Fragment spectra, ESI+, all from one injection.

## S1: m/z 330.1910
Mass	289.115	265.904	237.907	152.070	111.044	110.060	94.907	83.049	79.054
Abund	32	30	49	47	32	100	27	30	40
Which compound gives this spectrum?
Tentative composition C16H28NO6+. RT = 2.3 min.
Assigned peaks: 79.054 C6H7+ | 83.049 C5H7O+ | 110.060 C6H8NO+ | 111.044 C6H7O2+ | 152.070 C8H10NO2+

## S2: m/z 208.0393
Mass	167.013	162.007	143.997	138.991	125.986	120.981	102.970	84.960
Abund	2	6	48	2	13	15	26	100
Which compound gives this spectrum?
Likely calcium adduct ion: CaC7H10N3O2+. RT = 2.3 min

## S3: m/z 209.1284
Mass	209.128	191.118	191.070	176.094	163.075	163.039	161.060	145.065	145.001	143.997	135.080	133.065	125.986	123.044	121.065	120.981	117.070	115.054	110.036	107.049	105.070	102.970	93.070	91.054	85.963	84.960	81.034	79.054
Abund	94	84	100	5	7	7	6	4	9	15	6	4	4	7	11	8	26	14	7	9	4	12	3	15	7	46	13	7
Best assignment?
Tentative composition C11H17N2O2+. RT = 2.3 min

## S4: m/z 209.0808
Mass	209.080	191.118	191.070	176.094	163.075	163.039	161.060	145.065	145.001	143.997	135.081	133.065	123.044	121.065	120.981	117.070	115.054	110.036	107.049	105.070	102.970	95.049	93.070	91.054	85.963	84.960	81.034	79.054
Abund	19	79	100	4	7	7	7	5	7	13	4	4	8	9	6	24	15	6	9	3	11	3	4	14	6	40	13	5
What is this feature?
C11H13O4+; most likely C11H12O4 as [M+H]+. No structure assigned. RT = 2.3 min.
Assigned peaks: 79.054 C6H7+ | 81.034 C5H5O+ | 91.054 C7H7+ | 107.049 C7H7O+ | 115.054 C9H7+ (loss of C2H6O4) | 117.070 C9H9+ (loss of C2H4O4) | 121.065 C8H9O+ (loss of C3H4O3) | 123.044 C7H7O2+ (loss of C4H6O2) | 135.081 C9H11O+ (loss of C2H2O3) | 145.065 C10H9O+ (loss of CH2O2 + H2O) | 161.060 C10H9O2+ (loss of CH4O2) | 163.039 C9H7O3+ (loss of C2H6O) | 163.075 C10H11O2+ (loss of CH2O2) | 191.070 C11H11O3+ (loss of H2O) | 209.080 precursor

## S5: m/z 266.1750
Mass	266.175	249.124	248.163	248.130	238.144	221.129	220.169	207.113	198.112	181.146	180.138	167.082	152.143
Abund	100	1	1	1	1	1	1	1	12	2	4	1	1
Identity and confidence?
Tentative composition C15H24NO3+. This scan alone may not settle the call. RT = 2.5 min.
Assigned peaks: 152.143 C10H18N+ | 180.138 C11H18NO+ (loss of C4H6O2) | 198.112 C10H16NO3+ (loss of C5H8) | 220.169 C14H22NO+ (loss of CH2O2) | 238.144 C13H20NO3+ (loss of C2H4) | 266.175 precursor

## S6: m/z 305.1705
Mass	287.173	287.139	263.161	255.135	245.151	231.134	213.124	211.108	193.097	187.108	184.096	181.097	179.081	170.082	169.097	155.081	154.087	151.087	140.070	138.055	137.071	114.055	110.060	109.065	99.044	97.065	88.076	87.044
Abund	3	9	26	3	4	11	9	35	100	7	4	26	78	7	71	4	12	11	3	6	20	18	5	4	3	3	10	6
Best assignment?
Losses from the precursor: C2H2O to 263.161. By mass alone: 170.082 C8H12NO3+, 169.097 C8H13N2O2+, 154.087 C8H12NO2+, 151.087 C8H11N2O+, 114.055 C5H8NO2+, 110.060 C6H8NO+, 88.076 C4H10NO+, 87.044 C4H7O2+. Candidate ion formulas, none certain: C13H25N2O6+ (score 0.22, explains 78%). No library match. RT = 2.5 min

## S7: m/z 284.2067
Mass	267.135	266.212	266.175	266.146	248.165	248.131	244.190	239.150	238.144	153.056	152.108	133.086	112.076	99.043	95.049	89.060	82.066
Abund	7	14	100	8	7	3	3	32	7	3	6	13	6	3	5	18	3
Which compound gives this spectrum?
Composition C12H30NO6+; not identified further. This scan alone may not settle the call. RT = 2.5 min

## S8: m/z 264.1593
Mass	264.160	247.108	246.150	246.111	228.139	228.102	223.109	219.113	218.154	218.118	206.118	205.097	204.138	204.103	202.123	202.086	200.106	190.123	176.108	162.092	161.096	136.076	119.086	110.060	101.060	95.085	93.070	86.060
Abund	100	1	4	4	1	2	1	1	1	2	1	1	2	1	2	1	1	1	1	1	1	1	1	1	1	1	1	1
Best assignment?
C15H22NO3+; most likely C15H21NO3 as [M+H]+. No structure assigned. RT = 2.5 min.
Assigned peaks: 86.060 C4H8NO+ | 93.070 C7H9+ | 95.085 C7H11+ | 101.060 C5H9O2+ | 110.060 C6H8NO+ | 119.086 C9H11+ | 136.076 C8H10NO+ | 161.096 C11H13O+ | 162.092 C10H12NO+ | 176.108 C11H14NO+ (loss of C4H8O2) | 190.123 C12H16NO+ (loss of C3H6O2) | 202.086 C12H12NO2+ (loss of C3H10O) | 202.123 C13H16NO+ (loss of C2H6O2) | 204.103 C12H14NO2+ (loss of C3H8O) | 204.138 C13H18NO+ (loss of C2H4O2) | 206.118 C12H16NO2+ (loss of C3H6O) | 218.118 C13H16NO2+ (loss of C2H6O) | 218.154 C14H20NO+ (loss of CH2O2) | 228.139 C15H18NO+ (loss of 2 H2O) | 264.160 precursor
Chance of each structure: Huperzine R, CC1CC(=O)N2CCCC3=C(C1)C(=O)OC3CCC2 as [M+H]+, p=0.19 | 11-azaartemisinin, CC1CCC2C(C)C(O)=NC3OC4(C)CCC1C32OO4 as [M+H-H2O]+, p=0.04 | other, p=0.77

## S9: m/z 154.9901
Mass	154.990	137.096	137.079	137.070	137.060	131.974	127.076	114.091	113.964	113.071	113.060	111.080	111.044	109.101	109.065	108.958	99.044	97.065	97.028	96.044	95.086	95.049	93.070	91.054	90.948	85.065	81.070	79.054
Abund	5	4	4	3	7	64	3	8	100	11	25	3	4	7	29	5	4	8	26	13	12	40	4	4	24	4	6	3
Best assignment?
Likely iron adduct ion: FeC4H7N2O+. RT = 2.5 min

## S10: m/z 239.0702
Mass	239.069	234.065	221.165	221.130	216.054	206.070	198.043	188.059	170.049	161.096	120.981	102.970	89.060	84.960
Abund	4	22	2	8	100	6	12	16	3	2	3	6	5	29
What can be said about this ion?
Likely calcium adduct ion: CaC9H15N2O3+. RT = 2.6 min

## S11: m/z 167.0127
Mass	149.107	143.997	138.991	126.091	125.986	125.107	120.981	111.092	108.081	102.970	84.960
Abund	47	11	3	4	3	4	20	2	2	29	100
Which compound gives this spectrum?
Likely calcium adduct ion: CaC5H7N2O2+. RT = 2.6 min

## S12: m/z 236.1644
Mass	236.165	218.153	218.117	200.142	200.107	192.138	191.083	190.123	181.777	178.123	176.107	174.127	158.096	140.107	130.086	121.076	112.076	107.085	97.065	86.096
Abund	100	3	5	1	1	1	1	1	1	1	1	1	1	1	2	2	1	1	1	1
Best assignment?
Tentative composition C14H22NO2+. RT = 2.6 min.
Assigned peaks: 86.096 C5H12N+ | 97.065 C6H9O+ | 107.085 C8H11+ | 112.076 C6H10NO+ | 130.086 C6H12NO2+ | 140.107 C8H14NO+ (loss of C6H8O) | 158.096 C11H12N+ (loss of C3H10O2) | 174.127 C12H16N+ (loss of C2H6O2) | 176.107 C11H14NO+ (loss of C3H8O) | 178.123 C11H16NO+ (loss of C3H6O) | 190.123 C12H16NO+ (loss of C2H6O) | 192.138 C12H18NO+ (loss of C2H4O) | 218.153 C14H20NO+ (loss of H2O) | 236.165 precursor

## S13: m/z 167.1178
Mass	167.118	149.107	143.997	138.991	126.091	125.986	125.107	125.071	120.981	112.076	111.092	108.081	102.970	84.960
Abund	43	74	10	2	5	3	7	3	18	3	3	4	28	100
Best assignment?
C9H15N2O+; most likely C9H14N2O as [M+H]+. No structure assigned. Some main peaks are unassigned, so the spectrum may be mixed. RT = 2.6 min

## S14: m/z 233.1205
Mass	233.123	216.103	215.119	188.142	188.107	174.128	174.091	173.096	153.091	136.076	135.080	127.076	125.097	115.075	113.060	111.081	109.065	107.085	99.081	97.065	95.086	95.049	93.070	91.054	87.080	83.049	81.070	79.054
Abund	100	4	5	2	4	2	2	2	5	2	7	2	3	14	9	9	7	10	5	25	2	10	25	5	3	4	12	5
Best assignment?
Candidate ion formulas, none certain: C11H21O3S+ (score 0.74, explains 86%). Assuming C11H21O3S+: fragments: 153.091 C9H13O2+, 135.080 C9H11O+, 127.076 C7H11O2+, 125.097 C8H13O+, 115.075 C6H11O2+, 113.060 C6H9O2+, 111.081 C7H11O+, 109.065 C7H9O+, 107.085 C8H11+, 99.081 C6H11O+, 97.065 C6H9O+, 95.086 C7H11+, 95.049 C6H7O+, 93.070 C7H9+, 91.054 C7H7+, 87.080 C5H11O+, 83.049 C5H7O+, 81.070 C6H9+, 79.054 C6H7+. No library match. RT = 2.7 min

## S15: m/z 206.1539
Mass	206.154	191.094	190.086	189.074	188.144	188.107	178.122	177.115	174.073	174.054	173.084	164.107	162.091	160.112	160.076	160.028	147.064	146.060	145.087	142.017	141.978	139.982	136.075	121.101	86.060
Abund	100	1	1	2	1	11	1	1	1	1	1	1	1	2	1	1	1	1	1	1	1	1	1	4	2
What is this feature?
Tentative composition C13H20NO+. Another ion of the same compound would help confirm this. RT = 2.7 min

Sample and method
Source given for the study: environmental samples
Mass spectrometer: Q Exactive
This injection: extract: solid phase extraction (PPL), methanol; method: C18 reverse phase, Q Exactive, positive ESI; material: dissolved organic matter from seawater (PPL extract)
Title: Lab ETNP 2017 and 2018
Tags: DOM, marine metabolomes
